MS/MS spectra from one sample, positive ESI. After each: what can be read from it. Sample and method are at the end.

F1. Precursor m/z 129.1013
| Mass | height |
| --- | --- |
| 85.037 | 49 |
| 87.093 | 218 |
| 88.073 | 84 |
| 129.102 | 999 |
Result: Composition C6H13N2O+; not identified further. This scan alone may not settle the call. Observed at 14.6 min.

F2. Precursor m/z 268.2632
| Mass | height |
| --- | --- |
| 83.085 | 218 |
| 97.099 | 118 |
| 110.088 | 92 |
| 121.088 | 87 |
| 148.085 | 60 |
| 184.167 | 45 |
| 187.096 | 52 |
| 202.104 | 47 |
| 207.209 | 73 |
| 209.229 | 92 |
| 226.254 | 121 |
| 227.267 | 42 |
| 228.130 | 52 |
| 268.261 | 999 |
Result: Tentative composition C17H34NO+. Observed at 14.6 min.

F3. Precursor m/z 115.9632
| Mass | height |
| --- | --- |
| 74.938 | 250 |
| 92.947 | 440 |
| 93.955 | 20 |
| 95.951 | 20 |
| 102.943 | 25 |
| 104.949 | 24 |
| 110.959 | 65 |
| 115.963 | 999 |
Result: Reads as inorganic or metal-containing ion. Observed at 14.7 min.

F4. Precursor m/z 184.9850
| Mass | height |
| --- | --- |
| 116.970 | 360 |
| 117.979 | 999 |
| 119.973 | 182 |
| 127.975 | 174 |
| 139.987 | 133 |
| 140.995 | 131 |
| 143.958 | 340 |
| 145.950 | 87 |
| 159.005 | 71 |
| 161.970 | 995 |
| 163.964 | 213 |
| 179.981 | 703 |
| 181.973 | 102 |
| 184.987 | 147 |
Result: Reads as inorganic or metal-containing ion. Observed at 14.6 min.

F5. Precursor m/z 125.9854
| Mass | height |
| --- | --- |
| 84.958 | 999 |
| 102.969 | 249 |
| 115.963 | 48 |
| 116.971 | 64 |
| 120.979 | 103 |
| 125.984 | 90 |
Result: Likely calcium adduct ion: CaC3H4NO2+. Observed at 14.7 min.

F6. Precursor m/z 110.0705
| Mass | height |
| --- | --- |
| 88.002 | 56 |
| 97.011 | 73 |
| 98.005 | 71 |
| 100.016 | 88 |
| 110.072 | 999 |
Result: Ion C5H8N3+, likely [M+H]+ of C5H7N3; structure open. Observed at 14.5 min.

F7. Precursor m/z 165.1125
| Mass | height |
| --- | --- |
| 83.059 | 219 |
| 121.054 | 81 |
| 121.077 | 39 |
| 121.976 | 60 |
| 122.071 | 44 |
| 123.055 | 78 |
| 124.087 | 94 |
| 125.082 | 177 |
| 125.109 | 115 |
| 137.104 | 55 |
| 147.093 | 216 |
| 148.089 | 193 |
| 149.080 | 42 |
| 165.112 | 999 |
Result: Composition C8H13N4+; not identified further. This scan alone may not settle the call. Observed at 14.5 min.

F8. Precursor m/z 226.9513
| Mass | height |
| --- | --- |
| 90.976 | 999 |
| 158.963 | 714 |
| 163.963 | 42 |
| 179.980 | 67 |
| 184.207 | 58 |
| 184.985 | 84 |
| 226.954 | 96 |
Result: Reads as inorganic or metal-containing ion. Observed at 14.6 min.

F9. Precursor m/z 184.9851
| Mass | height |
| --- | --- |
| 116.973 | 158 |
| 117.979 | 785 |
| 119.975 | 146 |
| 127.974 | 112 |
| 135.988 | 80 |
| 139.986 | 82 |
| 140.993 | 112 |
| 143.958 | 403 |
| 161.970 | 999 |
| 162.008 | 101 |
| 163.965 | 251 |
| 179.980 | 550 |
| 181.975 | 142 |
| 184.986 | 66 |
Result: Reads as inorganic or metal-containing ion. Observed at 14.7 min.

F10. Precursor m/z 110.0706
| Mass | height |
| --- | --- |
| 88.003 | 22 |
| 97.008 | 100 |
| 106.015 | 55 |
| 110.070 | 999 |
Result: Ion C5H8N3+, likely [M+H]+ of C5H7N3; structure open. Observed at 14.5 min.

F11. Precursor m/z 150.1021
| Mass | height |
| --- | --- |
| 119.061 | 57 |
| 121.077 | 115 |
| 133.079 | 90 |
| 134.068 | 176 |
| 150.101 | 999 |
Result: Ion C8H12N3+, likely [M+H]+ of C8H11N3; structure open. Observed at 14.6 min.

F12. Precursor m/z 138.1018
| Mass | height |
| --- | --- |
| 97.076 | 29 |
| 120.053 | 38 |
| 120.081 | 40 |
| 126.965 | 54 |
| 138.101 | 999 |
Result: Tentative composition C7H12N3+. This scan alone may not settle the call. Observed at 14.6 min.

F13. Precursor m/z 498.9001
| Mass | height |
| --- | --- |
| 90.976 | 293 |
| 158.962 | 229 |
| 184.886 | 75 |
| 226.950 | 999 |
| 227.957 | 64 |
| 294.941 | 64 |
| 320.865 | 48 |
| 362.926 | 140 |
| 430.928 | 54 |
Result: Reads as inorganic or metal-containing ion. Observed at 14.6 min.

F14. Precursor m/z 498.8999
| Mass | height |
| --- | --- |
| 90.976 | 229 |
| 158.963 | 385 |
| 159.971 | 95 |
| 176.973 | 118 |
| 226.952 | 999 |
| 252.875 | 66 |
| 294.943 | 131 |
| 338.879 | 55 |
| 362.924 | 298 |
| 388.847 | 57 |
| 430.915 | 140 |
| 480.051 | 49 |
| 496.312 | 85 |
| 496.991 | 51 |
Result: Reads as inorganic or metal-containing ion. Observed at 14.5 min.

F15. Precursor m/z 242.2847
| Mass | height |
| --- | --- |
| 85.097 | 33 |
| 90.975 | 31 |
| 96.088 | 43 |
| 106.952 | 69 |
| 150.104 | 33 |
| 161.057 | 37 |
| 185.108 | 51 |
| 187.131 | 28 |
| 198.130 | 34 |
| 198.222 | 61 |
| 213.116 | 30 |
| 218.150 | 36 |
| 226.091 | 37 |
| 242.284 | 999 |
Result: Tentative composition C16H36N+. Observed at 14.6 min.

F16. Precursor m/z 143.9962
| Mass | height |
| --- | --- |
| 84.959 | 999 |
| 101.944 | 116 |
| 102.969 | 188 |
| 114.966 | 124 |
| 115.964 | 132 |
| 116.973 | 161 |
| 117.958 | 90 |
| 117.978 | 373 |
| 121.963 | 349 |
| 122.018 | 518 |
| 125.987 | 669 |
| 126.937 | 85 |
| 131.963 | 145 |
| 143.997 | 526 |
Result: Reads as inorganic or metal-containing ion. Observed at 14.7 min.

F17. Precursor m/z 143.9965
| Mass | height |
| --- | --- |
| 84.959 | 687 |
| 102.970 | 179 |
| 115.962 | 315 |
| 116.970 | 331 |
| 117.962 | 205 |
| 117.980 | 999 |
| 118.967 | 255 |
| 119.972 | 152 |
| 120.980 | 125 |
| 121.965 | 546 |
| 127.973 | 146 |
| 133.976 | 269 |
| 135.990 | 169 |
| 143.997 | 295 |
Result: Reads as inorganic or metal-containing ion. Observed at 14.7 min.

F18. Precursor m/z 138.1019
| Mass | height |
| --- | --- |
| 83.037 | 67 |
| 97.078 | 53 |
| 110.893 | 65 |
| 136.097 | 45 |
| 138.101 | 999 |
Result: Composition C7H12N3+; not identified further. This scan alone may not settle the call. Observed at 14.5 min.

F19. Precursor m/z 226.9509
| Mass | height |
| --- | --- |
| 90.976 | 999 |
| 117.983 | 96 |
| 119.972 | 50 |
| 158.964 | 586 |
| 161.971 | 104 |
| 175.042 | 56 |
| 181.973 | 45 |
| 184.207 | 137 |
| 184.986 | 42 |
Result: Reads as inorganic or metal-containing ion. Observed at 14.6 min.

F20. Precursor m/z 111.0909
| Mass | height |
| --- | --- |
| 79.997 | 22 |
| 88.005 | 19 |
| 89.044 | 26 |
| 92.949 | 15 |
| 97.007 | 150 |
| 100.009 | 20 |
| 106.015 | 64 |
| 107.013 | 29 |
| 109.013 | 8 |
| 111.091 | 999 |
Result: Tentative composition C6H11N2+. This scan alone may not settle the call. Observed at 14.6 min.

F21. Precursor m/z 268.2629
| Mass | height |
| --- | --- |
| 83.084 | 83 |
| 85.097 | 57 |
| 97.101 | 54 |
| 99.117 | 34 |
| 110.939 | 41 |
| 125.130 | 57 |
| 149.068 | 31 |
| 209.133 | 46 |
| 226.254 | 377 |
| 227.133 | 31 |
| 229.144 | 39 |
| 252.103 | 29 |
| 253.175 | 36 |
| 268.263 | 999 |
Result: Tentative composition C17H34NO+. Observed at 14.6 min.
Peaks:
- 268.263 C17H34NO+ (precursor)
- 226.254 C15H32N+ loss of C2H2O
- 99.117 C7H15+ loss of C10H19NO
- 97.101 C7H13+ loss of C10H21NO
- 83.084 C6H11+ loss of C11H23NO

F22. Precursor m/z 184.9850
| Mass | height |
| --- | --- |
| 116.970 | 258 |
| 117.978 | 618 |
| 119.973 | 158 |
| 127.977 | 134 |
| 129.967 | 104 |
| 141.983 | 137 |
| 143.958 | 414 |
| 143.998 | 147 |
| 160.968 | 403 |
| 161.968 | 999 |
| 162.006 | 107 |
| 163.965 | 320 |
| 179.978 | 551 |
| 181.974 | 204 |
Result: Reads as inorganic or metal-containing ion. Observed at 14.7 min.

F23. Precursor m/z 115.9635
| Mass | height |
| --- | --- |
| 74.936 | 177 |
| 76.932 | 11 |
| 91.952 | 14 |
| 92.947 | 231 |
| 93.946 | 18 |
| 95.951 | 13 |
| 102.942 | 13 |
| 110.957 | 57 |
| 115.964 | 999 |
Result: Reads as inorganic or metal-containing ion. Observed at 14.6 min.

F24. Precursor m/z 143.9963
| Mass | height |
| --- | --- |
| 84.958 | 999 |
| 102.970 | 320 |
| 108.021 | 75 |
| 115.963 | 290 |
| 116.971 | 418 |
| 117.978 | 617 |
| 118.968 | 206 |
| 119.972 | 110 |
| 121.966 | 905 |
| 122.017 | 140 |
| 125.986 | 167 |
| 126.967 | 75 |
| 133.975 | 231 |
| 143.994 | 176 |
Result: Reads as inorganic or metal-containing ion. Observed at 14.7 min.

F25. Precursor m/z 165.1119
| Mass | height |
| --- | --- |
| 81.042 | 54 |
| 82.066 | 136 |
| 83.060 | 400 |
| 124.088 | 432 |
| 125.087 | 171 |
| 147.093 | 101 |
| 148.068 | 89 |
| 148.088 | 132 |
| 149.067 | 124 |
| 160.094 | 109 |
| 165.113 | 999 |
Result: Tentative composition C8H13N4+. This scan alone may not settle the call. Observed at 14.6 min.
Peaks:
- 165.113 C8H13N4+ (precursor)
- 148.088 C8H10N3+ loss of NH3
- 124.088 C6H10N3+ loss of C2H3N
- 83.060 C4H7N2+ loss of C4H6N2
- 82.066 C5H8N+ loss of C3H5N3

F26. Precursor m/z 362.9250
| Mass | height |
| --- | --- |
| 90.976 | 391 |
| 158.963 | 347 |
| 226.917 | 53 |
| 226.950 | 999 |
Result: Reads as inorganic or metal-containing ion. Observed at 14.6 min.

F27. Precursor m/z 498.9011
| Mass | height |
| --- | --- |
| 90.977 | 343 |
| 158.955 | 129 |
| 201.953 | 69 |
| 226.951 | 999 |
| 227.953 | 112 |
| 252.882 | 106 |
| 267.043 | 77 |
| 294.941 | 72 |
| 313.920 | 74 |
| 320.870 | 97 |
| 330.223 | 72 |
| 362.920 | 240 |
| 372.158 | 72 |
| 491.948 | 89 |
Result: Reads as inorganic or metal-containing ion. This scan alone may not settle the call. Observed at 14.6 min.

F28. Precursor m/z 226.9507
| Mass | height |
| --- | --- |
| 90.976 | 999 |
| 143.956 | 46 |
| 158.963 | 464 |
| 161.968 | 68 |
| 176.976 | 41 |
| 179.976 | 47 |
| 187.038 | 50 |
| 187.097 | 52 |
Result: Reads as inorganic or metal-containing ion. Observed at 14.6 min.

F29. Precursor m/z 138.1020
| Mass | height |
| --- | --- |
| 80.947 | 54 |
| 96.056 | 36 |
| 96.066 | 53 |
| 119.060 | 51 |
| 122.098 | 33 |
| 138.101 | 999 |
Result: Tentative composition C7H12N3+. Observed at 14.5 min.

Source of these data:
Sample origin: Citrus sinensis
Mass spectrometer: maXis 4G
Study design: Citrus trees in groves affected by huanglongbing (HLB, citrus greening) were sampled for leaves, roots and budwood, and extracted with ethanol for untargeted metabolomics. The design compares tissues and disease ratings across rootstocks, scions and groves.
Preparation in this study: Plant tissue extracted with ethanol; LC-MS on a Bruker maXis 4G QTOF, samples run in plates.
Health: Non-Survivor
Strain: Ruby Red
Hlb disease rating: 3
Genotype: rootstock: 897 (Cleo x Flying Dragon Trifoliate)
Material: Roots
Title: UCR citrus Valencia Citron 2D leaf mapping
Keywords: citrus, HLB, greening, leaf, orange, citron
